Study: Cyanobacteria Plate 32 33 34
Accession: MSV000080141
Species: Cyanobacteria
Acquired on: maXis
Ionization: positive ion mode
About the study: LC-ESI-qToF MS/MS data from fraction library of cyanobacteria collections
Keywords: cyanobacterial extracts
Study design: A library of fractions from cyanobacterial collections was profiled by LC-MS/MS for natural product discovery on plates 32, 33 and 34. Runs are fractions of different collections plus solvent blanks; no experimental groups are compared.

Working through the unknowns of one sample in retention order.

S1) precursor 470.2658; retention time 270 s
105.069 (9, C8H9+), 133.065 (19, C9H9O+), 151.030 (9), 160.074 (33), 160.108 (11, C6H14N3O2+), 161.057 (13), 163.145 (11), 169.041 (51), 170.046 (6), 171.039 (21, C6H7N2O4+), 178.087 (11, C10H12NO2+), 179.024 (54), 180.029 (12), 181.023 (20), 196.055 (10), 197.036 (14), 214.061 (18, C11H8N3O2+), 232.071 (28, C11H10N3O3+), 233.077 (12), 236.200 (13, C15H26NO+), 237.206 (10), 328.135 (9), 420.234 (9), 438.240 (100, C25H32N3O4+ loss of CH4O), 439.246 (30, C25H33N3O4+•), 440.239 (36), 441.233 (20), 470.264 (41, C26H36N3O5+ precursor)
Annotation?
Best ion formula, uncertain: C26H36N3O5+.

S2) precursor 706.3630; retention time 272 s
114.092 (31, C6H12NO+), 142.087 (59, C7H12NO2+), 143.092 (6), 156.104 (7), 172.135 (5), 182.115 (8), 216.103 (10), 217.111 (4), 256.155 (41), 257.157 (7), 341.207 (100, C17H29N2O5+), 342.209 (26), 343.212 (4), 502.291 (41, C27H40N3O6+), 503.294 (24, C36H39O2+), 644.018 (6), 702.324 (6), 703.309 (11), 704.301 (4), 706.361 (12, C41H48N5O6+ precursor)
Identity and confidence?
Best ion formula, uncertain: C41H48N5O6+. This ion alone may not settle the call.

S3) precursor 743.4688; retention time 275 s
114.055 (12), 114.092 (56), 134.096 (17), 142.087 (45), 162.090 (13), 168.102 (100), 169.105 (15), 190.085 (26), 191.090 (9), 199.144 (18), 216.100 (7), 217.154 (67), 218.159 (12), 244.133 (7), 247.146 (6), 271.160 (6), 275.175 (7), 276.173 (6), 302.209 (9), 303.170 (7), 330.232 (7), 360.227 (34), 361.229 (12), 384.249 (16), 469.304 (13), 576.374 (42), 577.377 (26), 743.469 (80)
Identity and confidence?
Small ions: 142.087 C7H12NO2+, 134.096 C9H12N+, 114.092 C6H12NO+, 114.055 C5H8NO2+.

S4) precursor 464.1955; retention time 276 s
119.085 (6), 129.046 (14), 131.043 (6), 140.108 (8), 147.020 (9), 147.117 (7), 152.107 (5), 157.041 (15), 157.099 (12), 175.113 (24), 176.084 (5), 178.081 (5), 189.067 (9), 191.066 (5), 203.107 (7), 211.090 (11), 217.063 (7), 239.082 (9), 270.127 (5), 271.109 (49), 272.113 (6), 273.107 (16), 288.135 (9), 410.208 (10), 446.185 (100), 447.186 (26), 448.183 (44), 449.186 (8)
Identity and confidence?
Mass differences fit H2O to 446.185. Small ions: 147.117 C11H15+, 140.108 C8H14NO+, 119.085 C9H11+.

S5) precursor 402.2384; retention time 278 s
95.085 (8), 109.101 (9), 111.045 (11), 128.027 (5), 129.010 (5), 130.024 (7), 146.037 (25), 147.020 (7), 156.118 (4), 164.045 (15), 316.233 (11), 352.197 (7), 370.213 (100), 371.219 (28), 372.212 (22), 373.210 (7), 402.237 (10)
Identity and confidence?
Mass differences fit CH4O to 370.213. Small ions: 111.045 C6H7O2+, 109.101 C8H13+.

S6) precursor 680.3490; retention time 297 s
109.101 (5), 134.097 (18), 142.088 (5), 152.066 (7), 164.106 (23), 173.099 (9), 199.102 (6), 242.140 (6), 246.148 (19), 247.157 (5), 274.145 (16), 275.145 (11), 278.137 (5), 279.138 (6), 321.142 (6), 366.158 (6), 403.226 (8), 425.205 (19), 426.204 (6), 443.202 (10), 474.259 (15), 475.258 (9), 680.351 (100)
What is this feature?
Small ions: 134.097 C9H12N+, 109.101 C8H13+.

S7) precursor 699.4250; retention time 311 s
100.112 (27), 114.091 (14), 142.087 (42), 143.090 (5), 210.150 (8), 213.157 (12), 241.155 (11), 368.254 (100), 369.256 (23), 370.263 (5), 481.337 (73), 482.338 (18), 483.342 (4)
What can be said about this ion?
Small ions: 142.087 C7H12NO2+, 100.112 C6H14N+.

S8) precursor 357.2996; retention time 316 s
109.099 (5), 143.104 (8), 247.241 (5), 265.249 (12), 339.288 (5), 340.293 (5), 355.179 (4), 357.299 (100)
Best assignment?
Composition C21H41O4+; not identified further.

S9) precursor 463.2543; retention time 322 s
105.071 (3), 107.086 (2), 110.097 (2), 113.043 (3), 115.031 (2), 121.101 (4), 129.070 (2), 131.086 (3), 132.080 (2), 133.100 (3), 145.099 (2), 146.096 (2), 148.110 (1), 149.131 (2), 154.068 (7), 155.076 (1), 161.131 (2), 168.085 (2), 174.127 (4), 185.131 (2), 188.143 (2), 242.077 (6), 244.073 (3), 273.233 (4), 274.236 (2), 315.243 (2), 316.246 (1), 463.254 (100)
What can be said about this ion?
Small ions: 174.127 C12H16N+, 146.096 C10H12N+, 132.080 C9H10N+, 131.086 C10H11+, 129.070 C10H9+, 121.101 C9H13+, 110.097 C7H12N+, 107.086 C8H11+, 105.071 C8H9+.

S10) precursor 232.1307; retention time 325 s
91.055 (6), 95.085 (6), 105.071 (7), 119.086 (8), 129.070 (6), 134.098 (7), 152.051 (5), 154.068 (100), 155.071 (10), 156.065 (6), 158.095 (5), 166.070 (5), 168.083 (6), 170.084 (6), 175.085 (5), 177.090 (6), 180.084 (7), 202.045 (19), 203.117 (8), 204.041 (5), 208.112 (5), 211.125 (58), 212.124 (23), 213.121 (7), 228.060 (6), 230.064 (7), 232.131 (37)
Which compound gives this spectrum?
Mass differences fit HF to 212.124. Small ions: 119.086 C9H11+, 105.071 C8H9+, 91.055 C7H7+.

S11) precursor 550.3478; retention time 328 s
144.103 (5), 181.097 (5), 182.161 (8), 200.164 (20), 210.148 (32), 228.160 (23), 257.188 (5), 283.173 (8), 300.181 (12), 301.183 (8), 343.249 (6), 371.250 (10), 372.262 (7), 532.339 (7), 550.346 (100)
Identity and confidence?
Small ions: 144.103 C7H14NO2+. Ranked ion formulas (unconfirmed): C29H48N3O7+ (score 0.26, explains 94%).

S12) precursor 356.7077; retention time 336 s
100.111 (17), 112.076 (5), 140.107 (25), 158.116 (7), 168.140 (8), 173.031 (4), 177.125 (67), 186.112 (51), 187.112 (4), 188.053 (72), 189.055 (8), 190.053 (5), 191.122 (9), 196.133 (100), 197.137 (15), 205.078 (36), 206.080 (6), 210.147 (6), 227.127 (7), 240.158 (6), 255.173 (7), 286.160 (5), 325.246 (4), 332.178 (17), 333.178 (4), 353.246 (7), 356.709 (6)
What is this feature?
Small ions: 140.107 C8H14NO+, 100.111 C6H14N+.

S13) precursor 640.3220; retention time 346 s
131.050 (5), 142.083 (7), 143.084 (5), 145.063 (10), 158.073 (25, C11H10O+•), 159.079 (8, C11H11O+), 173.095 (10, C12H13O+), 183.081 (9, C13H11O+), 186.067 (14, C10H8N3O+), 187.071 (6), 195.112 (7, C10H15N2O2+), 197.130 (10, C10H17N2O2+), 201.090 (100, C13H13O2+), 202.097 (10, C11H12N3O+), 290.168 (6), 416.202 (6, C18H30N3O8+), 438.223 (4, C21H32N3O7+), 444.202 (19, C24H30NO7+), 445.208 (8), 515.274 (11, C28H39N2O7+), 516.288 (4), 543.269 (15, C29H39N2O8+ loss of C5H7NO), 544.270 (6), 545.268 (5, C32H37N2O6+ loss of C2H9NO3), 640.321 (11, C34H46N3O9+ precursor)
Which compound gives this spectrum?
Best ion formula, uncertain: C34H46N3O9+.

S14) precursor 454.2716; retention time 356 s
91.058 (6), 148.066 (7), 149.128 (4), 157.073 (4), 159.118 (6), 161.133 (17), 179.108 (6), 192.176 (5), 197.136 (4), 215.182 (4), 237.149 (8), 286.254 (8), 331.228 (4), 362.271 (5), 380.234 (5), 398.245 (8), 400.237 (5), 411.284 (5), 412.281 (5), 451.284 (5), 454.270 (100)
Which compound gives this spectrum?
Small ions: 161.133 C12H17+, 159.118 C12H15+, 149.128 C6H17N2O2+.

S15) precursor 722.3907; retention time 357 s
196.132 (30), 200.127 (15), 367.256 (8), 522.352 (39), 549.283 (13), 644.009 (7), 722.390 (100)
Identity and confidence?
Ranked ion formulas (unconfirmed): C41H56NO10+ (score 0.09, explains 89%).
